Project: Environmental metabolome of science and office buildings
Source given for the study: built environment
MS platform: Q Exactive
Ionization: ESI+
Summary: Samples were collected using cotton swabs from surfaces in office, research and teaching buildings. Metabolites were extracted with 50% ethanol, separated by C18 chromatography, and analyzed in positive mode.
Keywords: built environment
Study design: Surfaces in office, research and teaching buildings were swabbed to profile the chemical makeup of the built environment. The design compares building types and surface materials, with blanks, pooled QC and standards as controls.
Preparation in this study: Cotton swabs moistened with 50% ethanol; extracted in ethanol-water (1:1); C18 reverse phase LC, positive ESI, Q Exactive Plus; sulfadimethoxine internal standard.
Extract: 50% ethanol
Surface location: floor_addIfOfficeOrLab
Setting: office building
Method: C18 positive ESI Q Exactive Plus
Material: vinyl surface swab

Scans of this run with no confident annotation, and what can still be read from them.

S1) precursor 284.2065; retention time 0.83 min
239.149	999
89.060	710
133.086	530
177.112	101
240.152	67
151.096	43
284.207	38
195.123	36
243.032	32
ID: Tentatively 3,6,9,12,15-Pentaoxaheptadecan-1-ol, CCOCCOCCOCCOCCOCCO (C12H26O6, [M+NH4]+). Class: Organooxygen compounds. Confidence 0.55.
Peak formulas, by exact mass: 284.207 C12H30NO6+ (precursor); 239.149 C10H23O6+ (loss of C2H7N); 151.096 C6H15O4+; 133.086 C6H13O3+; 89.060 C4H9O2+
Possible structures for C12H26O6 [M+NH4]+ (probability): 55% 3,6,9,12,15-Pentaoxaheptadecan-1-ol, CCOCCOCCOCCOCCOCCO; 45% not listed

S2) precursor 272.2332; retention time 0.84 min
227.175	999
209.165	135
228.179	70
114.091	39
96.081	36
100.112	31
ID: Precursor loses C2H7N to 227.175. Ranked ion formulas (unconfirmed): C14H30N3O2+ (score 0.77, explains 82%). Top candidate: [M+H]+ of C14H29N3O2. If C14H30N3O2+: peaks explained: 227.175 C12H23N2O2+, 209.165 C12H21N2O+. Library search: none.

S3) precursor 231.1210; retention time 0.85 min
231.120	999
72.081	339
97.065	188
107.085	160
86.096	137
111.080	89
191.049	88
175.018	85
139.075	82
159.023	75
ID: By mass alone: 139.075 C8H11O2+, 111.080 C7H11O+, 107.085 C8H11+, 97.065 C6H9O+, 86.096 C5H12N+, 72.081 C4H10N+. No confident formula. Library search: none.

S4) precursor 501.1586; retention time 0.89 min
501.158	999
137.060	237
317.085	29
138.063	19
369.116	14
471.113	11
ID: Tentatively Kelampayoside A, COc1cc(OC2OC(COC3OCC(O)(CO)C3O)C(O)C(O)C2O)cc(OC)c1OC or a related isomer (C20H30O13, [M+Na]+). Confidence 0.62.
Peak formulas, by exact mass: 501.158 C20H30NaO13+ (precursor); 369.116 C15H22NaO9+; 317.085 C11H18NaO9+; 137.060 C8H9O2+
Possible structures for C20H30O13 [M+Na]+ (probability): 10% Kelampayoside A, COc1cc(OC2OC(COC3OCC(O)(CO)C3O)C(O)C(O)C2O)cc(OC)c1OC; 5% COc1cc(OC2OC(COC3OCC(O)C(O)C3O)C(O)C(O)C2O)cc(OC)c1OC; 85% not listed

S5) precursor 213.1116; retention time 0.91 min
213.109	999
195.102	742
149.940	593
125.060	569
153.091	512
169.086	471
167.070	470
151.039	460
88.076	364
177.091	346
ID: Precursor loses H2O to 195.102, 2 H2O to 177.091, C2H6O to 167.070, C2H4O2 to 153.091. By mass alone: 167.070 C9H11O3+, 153.091 C9H13O2+, 125.060 C7H9O2+, 88.076 C4H10NO+. No confident formula. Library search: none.

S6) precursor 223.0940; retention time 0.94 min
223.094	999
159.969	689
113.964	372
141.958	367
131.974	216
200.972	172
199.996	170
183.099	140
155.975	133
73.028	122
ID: Tentative composition C10H16NaO4+. This ion alone may not settle the call. Some main peaks are unassigned, so the spectrum may be mixed.

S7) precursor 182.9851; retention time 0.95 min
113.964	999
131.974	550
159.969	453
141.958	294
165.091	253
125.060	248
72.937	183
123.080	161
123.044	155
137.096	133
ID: Likely iron adduct ion: FeC5H7N2O2+. This scan alone may not settle the call. Confidence 0.92.

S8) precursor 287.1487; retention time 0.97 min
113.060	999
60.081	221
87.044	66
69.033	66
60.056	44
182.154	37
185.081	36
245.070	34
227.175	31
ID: Tentative composition C14H23O6+. Confidence 0.61.
Peak formulas, by exact mass: 113.060 C6H9O2+; 87.044 C4H7O2+; 69.033 C4H5O+
Possible structures for C14H22O6 [M+H]+ (probability): 48% C=C(C)C(=O)OCCOCCOCCOC(=O)C(=C)C; 52% not listed

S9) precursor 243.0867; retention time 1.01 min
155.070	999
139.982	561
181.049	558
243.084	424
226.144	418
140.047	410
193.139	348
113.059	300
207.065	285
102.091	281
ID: Tentatively 2,3-dihydroxy-1-(4-hydroxy-3,5-dimethoxyphenyl)propan-1-one, COc1cc(C(=O)C(O)CO)cc(OC)c1O (C11H14O6, [M+H]+). Confidence 0.54.
Peak formulas, by exact mass: 243.084 C11H15O6+ (precursor); 207.065 C11H11O4+ (loss of 2 H2O); 181.049 C9H9O4+ (loss of C2H6O2); 155.070 C8H11O3+ (loss of C3H4O3); 140.047 C7H8O3+•; 113.059 C6H9O2+
Possible structures for C11H14O6 [M+H]+ (probability): 54% 2,3-dihydroxy-1-(4-hydroxy-3,5-dimethoxyphenyl)propan-1-one, COc1cc(C(=O)C(O)CO)cc(OC)c1O; 3% methyl 2-hydroxy-2-(4-hydroxy-3,5-dimethoxyphenyl)acetate, COC(=O)C(O)c1cc(OC)c(O)c(OC)c1; 43% not listed

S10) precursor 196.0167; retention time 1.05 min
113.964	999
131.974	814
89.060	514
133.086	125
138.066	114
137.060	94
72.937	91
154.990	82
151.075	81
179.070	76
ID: Likely iron adduct ion: FeC6H10N3O+. Confidence 0.73.

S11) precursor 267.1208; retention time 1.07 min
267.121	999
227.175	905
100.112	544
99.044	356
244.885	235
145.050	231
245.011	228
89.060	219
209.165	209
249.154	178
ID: Tentative composition C12H20NaO5+. This scan alone may not settle the call.

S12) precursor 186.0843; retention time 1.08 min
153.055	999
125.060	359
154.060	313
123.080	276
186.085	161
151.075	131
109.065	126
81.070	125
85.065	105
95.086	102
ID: C9H13O4+; most likely C9H12O4 as [M+H]+. No structure assigned. The selected precursor is its M+1 isotope peak. Confidence 0.75.

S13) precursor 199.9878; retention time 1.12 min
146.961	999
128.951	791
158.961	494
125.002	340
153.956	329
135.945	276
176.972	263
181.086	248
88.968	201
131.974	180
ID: Likely iron adduct ion: FeC5H8N2O3+. Confidence 0.95.

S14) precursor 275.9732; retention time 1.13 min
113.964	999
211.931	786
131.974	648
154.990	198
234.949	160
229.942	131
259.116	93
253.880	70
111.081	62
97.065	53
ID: Likely inorganic or metal-containing ion. Confidence 0.80.

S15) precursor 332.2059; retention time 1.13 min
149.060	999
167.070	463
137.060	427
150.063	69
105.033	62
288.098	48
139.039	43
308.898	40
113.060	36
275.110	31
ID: C16H30NO6+; most likely C16H26O6 as [M+NH4]+. No structure assigned. This scan alone may not settle the call. Confidence 0.70.
Peak formulas, by exact mass: 167.070 C9H11O3+; 149.060 C9H9O2+; 139.039 C7H7O3+; 137.060 C8H9O2+; 105.033 C7H5O+
